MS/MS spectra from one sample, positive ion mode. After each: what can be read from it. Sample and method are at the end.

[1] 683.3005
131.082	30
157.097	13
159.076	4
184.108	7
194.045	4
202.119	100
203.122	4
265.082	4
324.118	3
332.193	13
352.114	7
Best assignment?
Small ions: 157.097 C7H13N2O2+, 131.082 C5H11N2O2+. No formula scored well. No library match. Observed at 1.5 min.

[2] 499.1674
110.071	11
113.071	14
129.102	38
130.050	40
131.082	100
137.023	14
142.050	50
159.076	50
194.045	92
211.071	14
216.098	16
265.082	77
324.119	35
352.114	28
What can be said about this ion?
Small ions: 159.076 C6H11N2O3+, 142.050 C6H8NO3+, 131.082 C5H11N2O2+, 130.050 C5H8NO3+, 113.071 C5H9N2O+. Tentative formulas, best first: C20H27N4O11+ 0.11. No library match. Observed at 1.8 min.

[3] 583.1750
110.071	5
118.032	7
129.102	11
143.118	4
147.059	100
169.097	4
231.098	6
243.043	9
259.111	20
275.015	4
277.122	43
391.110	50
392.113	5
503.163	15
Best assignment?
Tentative formulas, best first: C29H31N2O9S+ 0.10. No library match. Observed at 1.9 min.

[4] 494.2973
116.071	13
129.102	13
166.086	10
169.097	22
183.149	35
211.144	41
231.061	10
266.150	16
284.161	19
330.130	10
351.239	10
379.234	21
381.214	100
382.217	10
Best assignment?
Small ions: 169.097 C8H13N2O2+, 116.071 C5H10NO2+. Tentative formulas, best first: C24H40N5O6+ 0.13. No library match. Observed at 1.9 min.

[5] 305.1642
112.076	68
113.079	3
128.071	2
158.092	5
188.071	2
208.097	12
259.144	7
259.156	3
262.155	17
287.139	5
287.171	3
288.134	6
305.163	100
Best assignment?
Small ions: 158.092 C6H12N3O2+. Tentative formulas, best first: C12H25N4O3S+ 0.09. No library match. Observed at 2.1 min.

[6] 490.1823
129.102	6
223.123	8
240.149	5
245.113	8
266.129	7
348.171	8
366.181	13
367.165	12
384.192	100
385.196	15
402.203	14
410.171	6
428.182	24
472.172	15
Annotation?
Mass differences fit H2O to 472.172. Tentative formulas, best first: C23H28N3O9+ 0.67; C24H32N3O4S2+ 0.14. If right, neutral C23H27N3O9, [M+H]+. Under C23H28N3O9+: peaks explained: 472.172 C23H26N3O8+, 428.182 C22H26N3O6+, 410.171 C22H24N3O5+, 402.203 C21H28N3O5+, 384.192 C21H26N3O4+, 367.165 C21H23N2O4+, 366.181 C21H24N3O3+, 348.171 C21H22N3O2+, 266.129 C16H16N3O+, 245.113 C10H17N2O5+, 240.149 C15H18N3+, 223.123 C15H15N2+. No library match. Observed at 2.2 min.

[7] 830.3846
155.082	6	C7H11N2O2+
200.139	8	C9H18N3O2+
256.129	14
284.124	8
325.151	11
353.146	18
371.156	52
397.208	6
442.230	12
452.214	8
470.225	31
585.252	15
603.262	100
604.265	16
Annotation?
Best ion formula, uncertain: C34H56N9O15+. Estimated probability 0.61. Observed at 2.3 min.

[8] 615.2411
129.102	26
204.134	16	C8H18N3O3+
229.155	19	C11H21N2O3+
231.076	100	C12H11N2O3+
232.108	22	C12H14N3O2+
233.092	10	C12H13N2O3+
276.098	24	C13H14N3O4+
333.119	8
412.114	90	C20H18N3O7+
413.117	10
461.215	8
469.136	12	C22H21N4O8+
479.225	43
615.241	73	C28H35N6O10+ (precursor)
What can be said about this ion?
Ion C28H35N6O10+, likely [M+H]+ of C28H34N6O10; structure open. A better scan would help confirm this. Estimated probability 0.77. Observed at 2.4 min.

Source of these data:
Sample origin: Streptomyces sp.
Acquired on: Q Exactive
Medium: ISP-2 agar
Time: 14 days
Extract: methanol
Material: culture extract
Method: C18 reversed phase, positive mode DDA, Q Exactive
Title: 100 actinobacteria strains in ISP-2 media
